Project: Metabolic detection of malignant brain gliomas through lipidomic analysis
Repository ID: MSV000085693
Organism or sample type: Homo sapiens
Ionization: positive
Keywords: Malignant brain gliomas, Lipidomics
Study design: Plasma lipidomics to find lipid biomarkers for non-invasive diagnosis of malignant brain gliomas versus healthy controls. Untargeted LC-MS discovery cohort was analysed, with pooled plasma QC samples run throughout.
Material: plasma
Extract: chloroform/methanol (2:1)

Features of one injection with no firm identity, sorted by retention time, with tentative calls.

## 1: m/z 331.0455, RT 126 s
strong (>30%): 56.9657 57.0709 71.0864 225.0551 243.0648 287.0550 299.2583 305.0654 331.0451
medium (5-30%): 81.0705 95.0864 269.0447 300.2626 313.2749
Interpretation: Small ions: 95.0864 C7H11+, 81.0705 C6H9+, 71.0864 C5H11+, 57.0709 C4H9+. Formula: undetermined. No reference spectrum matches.

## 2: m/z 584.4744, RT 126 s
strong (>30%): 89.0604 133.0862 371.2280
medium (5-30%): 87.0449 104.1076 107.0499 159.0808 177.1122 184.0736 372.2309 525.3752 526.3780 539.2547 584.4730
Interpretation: Tentatively CCCCCCCCCCCCCCOCCOCCOCCOCCOCCOCCOCCOCCO or a related isomer (C30H62O9, [M+NH4]+). Estimated probability 0.56.
Structure candidates for C30H62O9 [M+NH4]+, most likely first: 0.56 CCCCCCCCCCCCCCOCCOCCOCCOCCOCCOCCOCCOCCO | 0.44 none of these
Fragment ions: 87.0449: C4H7O2+ | 89.0604: C4H9O2+ | 107.0499: C7H7O+ | 133.0862: C6H13O3+ | 159.0808: C11H11O+ | 177.1122: C8H17O4+ | 184.0736: C9H12O4+• | 371.2280: C16H35O9+ | 584.4730: C30H66NO9+ (precursor)

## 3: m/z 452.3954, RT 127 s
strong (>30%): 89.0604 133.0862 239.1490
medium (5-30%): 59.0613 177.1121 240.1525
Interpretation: Likely CCCCCCCCCCCCCCOCCOCCOCCOCCOCCO or a close isomer (C24H50O6, [M+NH4]+). Estimated probability 0.75.
Structure candidates for C24H50O6 [M+NH4]+, most likely first: 0.75 CCCCCCCCCCCCCCOCCOCCOCCOCCOCCO | 0.25 none of these
Fragment ions: 239.1490: C10H23O6+
